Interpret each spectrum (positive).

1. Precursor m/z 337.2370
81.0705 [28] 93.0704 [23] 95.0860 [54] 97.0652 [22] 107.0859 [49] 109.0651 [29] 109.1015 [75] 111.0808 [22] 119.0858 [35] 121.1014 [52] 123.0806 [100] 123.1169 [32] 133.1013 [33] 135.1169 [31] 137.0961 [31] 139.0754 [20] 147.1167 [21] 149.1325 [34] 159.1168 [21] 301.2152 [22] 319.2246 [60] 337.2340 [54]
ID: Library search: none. Formula: undetermined. By mass alone: 149.1325 C11H17+, 119.0858 C9H11+, 111.0808 C7H11O+, 109.1015 C8H13+, 109.0651 C7H9O+, 107.0859 C8H11+, 97.0652 C6H9O+, 95.0860 C7H11+, 93.0704 C7H9+, 81.0705 C6H9+. Eluted at 9.8 min.

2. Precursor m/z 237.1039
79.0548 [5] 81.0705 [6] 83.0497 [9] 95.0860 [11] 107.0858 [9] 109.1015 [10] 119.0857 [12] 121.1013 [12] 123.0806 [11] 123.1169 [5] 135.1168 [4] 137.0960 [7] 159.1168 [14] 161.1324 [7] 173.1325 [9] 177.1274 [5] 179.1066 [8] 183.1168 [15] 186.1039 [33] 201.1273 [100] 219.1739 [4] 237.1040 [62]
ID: Tentative composition C14H18ClO+. Estimated probability 0.65. Eluted at 9.9 min.
Peaks:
237.1040 = C14H18ClO+ (precursor)
201.1273 = C14H17O+ (HCl lost)
183.1168 = C14H15+ (H3ClO lost)
177.1274 = C12H17O+ (C2HCl lost)
173.1325 = C13H17+ (CHClO lost)
161.1324 = C12H17+ (C2HClO lost)
159.1168 = C12H15+ (C2H3ClO lost)
119.0857 = C9H11+ (C5H7ClO lost)
109.1015 = C8H13+ (C6H5ClO lost)
107.0858 = C8H11+ (C6H7ClO lost)
95.0860 = C7H11+ (C7H7ClO lost)
83.0497 = C5H7O+ (C9H11Cl lost)
81.0705 = C6H9+ (C8H9ClO lost)
79.0548 = C6H7+ (C8H11ClO lost)

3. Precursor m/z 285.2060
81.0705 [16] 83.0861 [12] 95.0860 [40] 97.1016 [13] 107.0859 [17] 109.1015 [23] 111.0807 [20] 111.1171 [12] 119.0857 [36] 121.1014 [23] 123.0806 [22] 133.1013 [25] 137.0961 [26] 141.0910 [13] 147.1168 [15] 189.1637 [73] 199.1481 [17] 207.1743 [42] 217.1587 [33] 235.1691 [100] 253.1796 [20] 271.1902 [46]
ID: Ion C16H29O4+, likely [M+H]+ of C16H28O4; structure open. Estimated probability 0.89. Eluted at 9.9 min.
Peaks:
271.1902 = C15H27O4+ (CH2 lost)
253.1796 = C15H25O3+ (CH4O lost)
235.1691 = C15H23O2+ (CH6O2 lost)
217.1587 = C15H21O+ (CH8O3 lost)
207.1743 = C14H23O+ (C2H6O3 lost)
199.1481 = C15H19+ (CH10O4 lost)
189.1637 = C14H21+ (C2H8O4 lost)
141.0910 = C8H13O2+ (C8H16O2 lost)
119.0857 = C9H11+ (C7H18O4 lost)
111.1171 = C8H15+ (C8H14O4 lost)
111.0807 = C7H11O+ (C9H18O3 lost)
109.1015 = C8H13+ (C8H16O4 lost)
107.0859 = C8H11+ (C8H18O4 lost)
97.1016 = C7H13+ (C9H16O4 lost)
95.0860 = C7H11+ (C9H18O4 lost)
83.0861 = C6H11+
81.0705 = C6H9+

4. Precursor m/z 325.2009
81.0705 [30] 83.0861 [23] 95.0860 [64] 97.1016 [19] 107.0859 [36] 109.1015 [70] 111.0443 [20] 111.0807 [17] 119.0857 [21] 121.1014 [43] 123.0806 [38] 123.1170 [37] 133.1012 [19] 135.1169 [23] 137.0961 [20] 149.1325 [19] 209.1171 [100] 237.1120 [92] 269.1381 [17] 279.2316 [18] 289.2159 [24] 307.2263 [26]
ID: Ion C18H29O5+, likely [M+H]+ of C18H28O5; structure open. Estimated probability 0.79. Eluted at 10.0 min.
Peaks:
237.1120 = C13H17O4+ (C5H12O lost)
209.1171 = C12H17O3+ (C6H12O2 lost)
149.1325 = C11H17+ (C7H12O5 lost)
119.0857 = C9H11+
111.0807 = C7H11O+
111.0443 = C6H7O2+
109.1015 = C8H13+
107.0859 = C8H11+
97.1016 = C7H13+
95.0860 = C7H11+
83.0861 = C6H11+
81.0705 = C6H9+

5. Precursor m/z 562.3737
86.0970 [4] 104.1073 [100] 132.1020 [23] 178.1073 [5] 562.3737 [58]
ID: Tentatively LDGCC 22:6, CCC=CCC=CCC=CCC=CCC=CCC=CCCC(=O)OCC(O)COC(OCC[N+](C)(C)C)C(=O)[O-] or a related isomer (C32H51NO7, [M+H]+). Class: Glycerolipids. Estimated probability 0.67. Eluted at 10.0 min.
Candidates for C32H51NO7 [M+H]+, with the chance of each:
LDGCC 22:6, CCC=CCC=CCC=CCC=CCC=CCC=CCCC(=O)OCC(O)COC(OCC[N+](C)(C)C)C(=O)[O-] (0.67)
CCC=CCC=CCC=CCC=CCC=CCC=CCCC(=O)OC(CO)COC(OCC[N+](C)(C)C)C(=O)[O-] (in silico) (0.03)
other (0.30)
Peaks:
562.3737 = C32H52NO7+ (precursor)
178.1073 = C7H16NO4+
132.1020 = C6H14NO2+
104.1073 = C5H14NO+
86.0970 = C5H12N+

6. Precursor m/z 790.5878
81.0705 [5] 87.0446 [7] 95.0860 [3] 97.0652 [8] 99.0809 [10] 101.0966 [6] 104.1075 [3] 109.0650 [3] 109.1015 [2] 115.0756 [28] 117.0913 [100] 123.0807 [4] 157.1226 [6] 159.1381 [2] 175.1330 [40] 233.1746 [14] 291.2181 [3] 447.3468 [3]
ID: [M+NH4]+ of C39H80O14, probably CC(O)COC(C)COC(C)COC(C)COC(C)COC(C)COC(C)COC(C)COC(C)COC(C)COC(C)COC(C)COC(C)CO. Estimated probability 0.75. Eluted at 10.1 min.
Candidates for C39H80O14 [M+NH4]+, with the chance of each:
CC(O)COC(C)COC(C)COC(C)COC(C)COC(C)COC(C)COC(C)COC(C)COC(C)COC(C)COC(C)COC(C)CO (0.75)
other (0.25)
Peaks:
233.1746 = C12H25O4+
175.1330 = C9H19O3+
157.1226 = C9H17O2+
117.0913 = C6H13O2+
115.0756 = C6H11O2+
101.0966 = C6H13O+
99.0809 = C6H11O+
97.0652 = C6H9O+
87.0446 = C4H7O2+
81.0705 = C6H9+

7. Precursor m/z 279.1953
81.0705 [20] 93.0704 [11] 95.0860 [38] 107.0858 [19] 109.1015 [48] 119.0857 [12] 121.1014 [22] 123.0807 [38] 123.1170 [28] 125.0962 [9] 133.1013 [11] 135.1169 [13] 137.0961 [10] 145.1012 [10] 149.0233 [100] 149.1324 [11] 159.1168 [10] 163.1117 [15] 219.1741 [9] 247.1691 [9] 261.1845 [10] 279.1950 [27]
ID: The ion is C17H27O3+. Estimated probability 1.00. Eluted at 10.1 min.
Peaks:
279.1950 = C17H27O3+ (precursor)
247.1691 = C16H23O2+ (CH4O lost)
219.1741 = C15H23O+ (C2H4O2 lost)
163.1117 = C11H15O+ (C6H12O2 lost)
159.1168 = C12H15+ (C5H12O3 lost)
149.1324 = C11H17+ (C6H10O3 lost)
145.1012 = C11H13+ (C6H14O3 lost)
125.0962 = C8H13O+ (C9H14O2 lost)
119.0857 = C9H11+ (C8H16O3 lost)
109.1015 = C8H13+ (C9H14O3 lost)
107.0858 = C8H11+ (C9H16O3 lost)
95.0860 = C7H11+ (C10H16O3 lost)
93.0704 = C7H9+ (C10H18O3 lost)
81.0705 = C6H9+ (C11H18O3 lost)

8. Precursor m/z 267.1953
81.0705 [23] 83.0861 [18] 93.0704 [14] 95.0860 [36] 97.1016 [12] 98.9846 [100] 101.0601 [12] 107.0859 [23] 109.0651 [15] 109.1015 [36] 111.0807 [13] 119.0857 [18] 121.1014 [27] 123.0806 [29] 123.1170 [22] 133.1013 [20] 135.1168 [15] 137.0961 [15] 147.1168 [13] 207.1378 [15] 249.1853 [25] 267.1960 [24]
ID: The ion is C16H27O3+. Estimated probability 1.00. Eluted at 10.1 min.
Peaks:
267.1960 = C16H27O3+ (precursor)
249.1853 = C16H25O2+ (H2O lost)
207.1378 = C13H19O2+ (C3H8O lost)
119.0857 = C9H11+ (C7H16O3 lost)
111.0807 = C7H11O+ (C9H16O2 lost)
109.1015 = C8H13+ (C8H14O3 lost)
109.0651 = C7H9O+ (C9H18O2 lost)
107.0859 = C8H11+ (C8H16O3 lost)
101.0601 = C5H9O2+ (C11H18O lost)
97.1016 = C7H13+ (C9H14O3 lost)
95.0860 = C7H11+ (C9H16O3 lost)
93.0704 = C7H9+ (C9H18O3 lost)
83.0861 = C6H11+ (C10H16O3 lost)
81.0705 = C6H9+ (C10H18O3 lost)

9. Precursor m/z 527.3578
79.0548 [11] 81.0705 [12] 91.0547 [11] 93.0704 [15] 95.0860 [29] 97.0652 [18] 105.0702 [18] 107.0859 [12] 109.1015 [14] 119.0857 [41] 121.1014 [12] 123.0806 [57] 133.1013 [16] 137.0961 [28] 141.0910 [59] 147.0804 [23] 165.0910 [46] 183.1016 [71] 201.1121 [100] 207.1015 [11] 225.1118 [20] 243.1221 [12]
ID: Tentative composition C29H51O8+. Estimated probability 0.61. Eluted at 10.2 min.
Peaks:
225.1118 = C12H17O4+
207.1015 = C12H15O3+
201.1121 = C10H17O4+
183.1016 = C10H15O3+
165.0910 = C10H13O2+
147.0804 = C10H11O+
141.0910 = C8H13O2+
119.0857 = C9H11+
109.1015 = C8H13+
107.0859 = C8H11+
105.0702 = C8H9+
97.0652 = C6H9O+
95.0860 = C7H11+
93.0704 = C7H9+
91.0547 = C7H7+
81.0705 = C6H9+
79.0548 = C6H7+

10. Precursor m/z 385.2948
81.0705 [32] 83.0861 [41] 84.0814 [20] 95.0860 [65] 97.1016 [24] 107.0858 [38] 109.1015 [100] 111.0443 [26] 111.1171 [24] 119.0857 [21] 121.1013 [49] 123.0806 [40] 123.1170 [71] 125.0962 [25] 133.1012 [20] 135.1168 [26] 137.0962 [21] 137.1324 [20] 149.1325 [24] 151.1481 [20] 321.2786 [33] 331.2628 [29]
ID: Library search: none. Formula: undetermined. Losses from the precursor: CH2O2 + H2O to 321.2786. By mass alone: 151.1481 C11H19+, 149.1325 C11H17+, 137.1324 C10H17+, 125.0962 C8H13O+, 119.0857 C9H11+, 111.1171 C8H15+, 111.0443 C6H7O2+, 109.1015 C8H13+, 107.0858 C8H11+, 97.1016 C7H13+, 95.0860 C7H11+, 84.0814 C5H10N+, 83.0861 C6H11+, 81.0705 C6H9+. Eluted at 10.2 min.

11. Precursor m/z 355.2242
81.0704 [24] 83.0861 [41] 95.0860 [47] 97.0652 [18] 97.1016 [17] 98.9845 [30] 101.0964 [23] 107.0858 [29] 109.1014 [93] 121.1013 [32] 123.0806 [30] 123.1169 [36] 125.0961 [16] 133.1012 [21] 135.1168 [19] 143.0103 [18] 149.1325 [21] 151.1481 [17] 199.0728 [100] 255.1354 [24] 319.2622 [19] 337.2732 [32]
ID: Ion C16H36O6P+, likely [M+H]+ of C16H35O6P; structure open. Estimated probability 0.78. Eluted at 10.3 min.
Candidates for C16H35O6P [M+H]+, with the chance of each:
CCCCOCCOP(=O)(OCCCC)OCCOCCCC (in silico) (0.21)
other (0.79)
Peaks:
255.1354 = C10H24O5P+ (C6H12O lost)
199.0728 = C6H16O5P+ (C10H20O lost)
151.1481 = C11H19+
149.1325 = C11H17+
143.0103 = C2H8O5P+
125.0961 = C8H13O+
109.1014 = C8H13+
107.0858 = C8H11+
101.0964 = C6H13O+
98.9845 = H4O4P+
97.1016 = C7H13+
97.0652 = C6H9O+
95.0860 = C7H11+
83.0861 = C6H11+
81.0704 = C6H9+

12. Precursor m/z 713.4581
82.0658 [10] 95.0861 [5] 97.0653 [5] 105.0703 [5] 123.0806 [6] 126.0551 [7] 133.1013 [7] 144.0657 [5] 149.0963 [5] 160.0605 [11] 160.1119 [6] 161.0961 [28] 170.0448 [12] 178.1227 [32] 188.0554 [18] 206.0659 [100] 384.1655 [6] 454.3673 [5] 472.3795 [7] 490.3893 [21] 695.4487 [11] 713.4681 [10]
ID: Tentative composition C37H65N2O11+. Estimated probability 0.79. Eluted at 10.3 min.
Peaks:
713.4681 = C37H65N2O11+ (precursor)
695.4487 = C37H63N2O10+ (H2O lost)
490.3893 = C30H52NO4+
472.3795 = C30H50NO3+
384.1655 = C18H26NO8+
206.0659 = C7H12NO6+
188.0554 = C7H10NO5+
178.1227 = C11H16NO+
170.0448 = C7H8NO4+
161.0961 = C11H13O+
160.1119 = C11H14N+
160.0605 = C6H10NO4+
144.0657 = C6H10NO3+
126.0551 = C6H8NO2+
105.0703 = C8H9+
97.0653 = C6H9O+
95.0861 = C7H11+
82.0658 = C5H8N+

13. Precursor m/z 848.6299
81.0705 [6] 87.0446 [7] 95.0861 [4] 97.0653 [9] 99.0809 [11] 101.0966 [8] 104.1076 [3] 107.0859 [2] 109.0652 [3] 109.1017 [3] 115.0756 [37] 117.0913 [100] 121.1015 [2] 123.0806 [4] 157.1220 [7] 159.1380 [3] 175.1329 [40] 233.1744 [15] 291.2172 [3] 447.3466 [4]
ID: [M+NH4]+ of C42H86O15, probably CC(O)COC(C)COC(C)COC(C)COC(C)COC(C)COC(C)COC(C)COC(C)COC(C)COC(C)COC(C)COC(C)COC(C)CO. Estimated probability 0.77. Eluted at 10.3 min.
Candidates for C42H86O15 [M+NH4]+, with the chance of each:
CC(O)COC(C)COC(C)COC(C)COC(C)COC(C)COC(C)COC(C)COC(C)COC(C)COC(C)COC(C)COC(C)COC(C)CO (0.77)
other (0.23)
Peaks:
175.1329 = C9H19O3+
157.1220 = C9H17O2+
117.0913 = C6H13O2+
115.0756 = C6H11O2+
101.0966 = C6H13O+
99.0809 = C6H11O+
97.0653 = C6H9O+
87.0446 = C4H7O2+
81.0705 = C6H9+

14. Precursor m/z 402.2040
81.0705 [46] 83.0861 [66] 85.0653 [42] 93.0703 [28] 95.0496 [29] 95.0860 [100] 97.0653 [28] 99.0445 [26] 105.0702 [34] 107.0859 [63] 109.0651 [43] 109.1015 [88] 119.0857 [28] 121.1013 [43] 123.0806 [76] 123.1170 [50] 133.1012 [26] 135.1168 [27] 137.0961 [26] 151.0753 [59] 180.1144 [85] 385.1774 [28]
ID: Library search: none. Formula: undetermined. By mass alone: 119.0857 C9H11+, 109.1015 C8H13+, 109.0651 C7H9O+, 107.0859 C8H11+, 105.0702 C8H9+, 99.0445 C5H7O2+, 97.0653 C6H9O+, 95.0860 C7H11+, 95.0496 C6H7O+, 93.0703 C7H9+, 85.0653 C5H9O+, 83.0861 C6H11+, 81.0705 C6H9+. Eluted at 10.3 min.

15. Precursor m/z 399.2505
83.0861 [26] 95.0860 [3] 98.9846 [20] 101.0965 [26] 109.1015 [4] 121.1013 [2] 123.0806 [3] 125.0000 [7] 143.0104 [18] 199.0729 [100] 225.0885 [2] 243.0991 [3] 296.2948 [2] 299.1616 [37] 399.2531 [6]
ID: [M+H]+ of C18H39O7P, probably Tri(butoxyethyl)phosphate, CCCCOCCOP(=O)(OCCOCCCC)OCCOCCCC. Estimated probability 0.89. Eluted at 10.3 min.
Candidates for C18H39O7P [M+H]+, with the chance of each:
Tri(butoxyethyl)phosphate, CCCCOCCOP(=O)(OCCOCCCC)OCCOCCCC (0.89)
other (0.11)
Peaks:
399.2531 = C18H40O7P+ (precursor)
199.0729 = C6H16O5P+
143.0104 = C2H8O5P+
125.0000 = C2H6O4P+
101.0965 = C6H13O+ (piece *CCOCCCC)
98.9846 = H4O4P+
83.0861 = C6H11+

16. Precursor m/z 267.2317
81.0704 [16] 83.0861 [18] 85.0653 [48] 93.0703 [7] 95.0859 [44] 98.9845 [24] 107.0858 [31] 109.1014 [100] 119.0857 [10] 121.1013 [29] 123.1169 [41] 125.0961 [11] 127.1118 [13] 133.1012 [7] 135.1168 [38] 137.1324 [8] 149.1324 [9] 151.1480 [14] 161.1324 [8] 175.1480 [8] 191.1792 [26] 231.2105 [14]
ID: Ion C17H31O2+, likely [M+H]+ of C17H30O2; structure open. Estimated probability 0.80. Eluted at 10.3 min.
Peaks:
231.2105 = C17H27+ (2 H2O lost)
191.1792 = C14H23+ (C3H8O2 lost)
151.1480 = C11H19+ (C6H12O2 lost)
149.1324 = C11H17+ (C6H14O2 lost)
137.1324 = C10H17+ (C7H14O2 lost)
127.1118 = C8H15O+ (C9H16O lost)
125.0961 = C8H13O+ (C9H18O lost)
119.0857 = C9H11+ (C8H20O2 lost)
109.1014 = C8H13+ (C9H18O2 lost)
107.0858 = C8H11+ (C9H20O2 lost)
95.0859 = C7H11+ (C10H20O2 lost)
93.0703 = C7H9+ (C10H22O2 lost)
85.0653 = C5H9O+ (C12H22O lost)
83.0861 = C6H11+ (C11H20O2 lost)
81.0704 = C6H9+ (C11H22O2 lost)

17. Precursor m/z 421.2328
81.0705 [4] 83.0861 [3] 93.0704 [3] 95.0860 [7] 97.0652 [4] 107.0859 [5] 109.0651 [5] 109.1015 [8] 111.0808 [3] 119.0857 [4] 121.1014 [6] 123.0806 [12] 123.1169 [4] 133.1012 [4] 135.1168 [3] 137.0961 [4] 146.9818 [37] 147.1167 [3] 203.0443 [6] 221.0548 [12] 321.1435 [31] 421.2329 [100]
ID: [M+Na]+ of C18H39O7P, probably Tri(butoxyethyl)phosphate, CCCCOCCOP(=O)(OCCOCCCC)OCCOCCCC. Estimated probability 0.77. Eluted at 10.3 min.
Candidates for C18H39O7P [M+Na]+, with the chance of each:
Tri(butoxyethyl)phosphate, CCCCOCCOP(=O)(OCCOCCCC)OCCOCCCC (0.77)
tris(6-hydroxyhexyl) phosphate, O=P(OCCCCCCO)(OCCCCCCO)OCCCCCCO (0.08)
tris[2-(2-methylpropoxy)ethyl] phosphate, CC(C)COCCOP(=O)(OCCOCC(C)C)OCCOCC(C)C (0.05)
other (0.10)
Peaks:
421.2329 = C18H39NaO7P+ (precursor)
221.0548 = C6H15NaO5P+
203.0443 = C6H13NaO4P+
146.9818 = C2H5NaO4P+
119.0857 = C9H11+
111.0808 = C7H11O+
109.1015 = C8H13+
109.0651 = C7H9O+
107.0859 = C8H11+
97.0652 = C6H9O+
95.0860 = C7H11+
93.0704 = C7H9+
83.0861 = C6H11+
81.0705 = C6H9+

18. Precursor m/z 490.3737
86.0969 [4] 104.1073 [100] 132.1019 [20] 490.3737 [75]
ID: [M+H]+ of C26H51NO7; probably LDGCC 16:0, CCCCCCCCCCCCCCCC(=O)OCC(O)COC(OCC[N+](C)(C)C)C(=O)[O-] or a near isomer. Estimated probability 0.84. Eluted at 10.4 min.
Candidates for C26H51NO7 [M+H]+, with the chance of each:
LDGCC 16:0, CCCCCCCCCCCCCCCC(=O)OCC(O)COC(OCC[N+](C)(C)C)C(=O)[O-] (0.84)
other (0.16)
Peaks:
490.3737 = C26H52NO7+ (precursor)
132.1019 = C6H14NO2+
104.1073 = C5H14NO+

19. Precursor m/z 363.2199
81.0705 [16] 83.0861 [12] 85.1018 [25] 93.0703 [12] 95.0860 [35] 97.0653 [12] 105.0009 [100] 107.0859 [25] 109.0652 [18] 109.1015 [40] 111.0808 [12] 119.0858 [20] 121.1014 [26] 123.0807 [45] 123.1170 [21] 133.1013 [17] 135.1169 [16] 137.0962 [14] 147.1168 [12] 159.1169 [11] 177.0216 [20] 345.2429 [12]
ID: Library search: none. Ranked ion formulas (unconfirmed): C18H35O5S+ (88% of fragment height). By mass alone: 159.1169 C12H15+, 119.0858 C9H11+, 111.0808 C7H11O+, 109.1015 C8H13+, 109.0652 C7H9O+, 107.0859 C8H11+, 97.0653 C6H9O+, 95.0860 C7H11+, 93.0703 C7H9+, 85.1018 C6H13+, 83.0861 C6H11+, 81.0705 C6H9+. Eluted at 10.4 min.

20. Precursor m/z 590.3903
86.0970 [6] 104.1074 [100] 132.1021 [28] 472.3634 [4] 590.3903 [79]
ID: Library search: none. Ranked ion formulas (unconfirmed): C30H56NO10+ (100% of fragment height). By mass alone: 132.1021 C6H14NO2+, 104.1074 C5H14NO+, 86.0970 C5H12N+. Eluted at 10.4 min.

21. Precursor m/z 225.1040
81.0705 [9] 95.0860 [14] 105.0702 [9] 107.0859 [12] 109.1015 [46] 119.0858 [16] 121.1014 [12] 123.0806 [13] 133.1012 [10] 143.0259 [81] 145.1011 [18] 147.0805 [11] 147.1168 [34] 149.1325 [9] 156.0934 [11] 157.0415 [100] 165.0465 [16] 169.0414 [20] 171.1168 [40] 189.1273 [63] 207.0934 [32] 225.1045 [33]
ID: Ion C13H18ClO+, likely [M+H]+ of C13H17ClO; structure open. Estimated probability 0.89. Eluted at 10.4 min.
Peaks:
225.1045 = C13H18ClO+ (precursor)
207.0934 = C13H16Cl+ (H2O lost)
189.1273 = C13H17O+ (HCl lost)
171.1168 = C13H15+ (H3ClO lost)
169.0414 = C9H10ClO+ (C4H8 lost)
165.0465 = C10H10Cl+ (C3H8O lost)
157.0415 = C8H10ClO+ (C5H8 lost)
149.1325 = C11H17+ (C2HClO lost)
147.0805 = C10H11O+ (C3H7Cl lost)
145.1011 = C11H13+ (C2H5ClO lost)
143.0259 = C7H8ClO+ (C6H10 lost)
119.0858 = C9H11+ (C4H7ClO lost)
109.1015 = C8H13+ (C5H5ClO lost)
107.0859 = C8H11+ (C5H7ClO lost)
105.0702 = C8H9+ (C5H9ClO lost)
95.0860 = C7H11+ (C6H7ClO lost)
81.0705 = C6H9+ (C7H9ClO lost)

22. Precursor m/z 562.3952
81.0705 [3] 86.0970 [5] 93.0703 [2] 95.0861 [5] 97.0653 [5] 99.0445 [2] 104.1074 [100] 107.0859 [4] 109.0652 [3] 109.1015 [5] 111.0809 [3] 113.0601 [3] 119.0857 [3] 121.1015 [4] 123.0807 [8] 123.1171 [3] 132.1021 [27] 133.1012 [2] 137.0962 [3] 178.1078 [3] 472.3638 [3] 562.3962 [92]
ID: Tentative composition C29H56NO9+. This ion alone may not settle the call. Estimated probability 0.80. Eluted at 10.4 min.
Peaks:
562.3962 = C29H56NO9+ (precursor)
132.1021 = C6H14NO2+
109.1015 = C8H13+
104.1074 = C5H14NO+
97.0653 = C6H9O+
95.0861 = C7H11+
86.0970 = C5H12N+

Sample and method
Source given for the study: environmental samples
MS platform: Q Exactive
Material: seawater dissolved organic matter
Extract: PPL solid-phase extraction
Method: positive mode
Study: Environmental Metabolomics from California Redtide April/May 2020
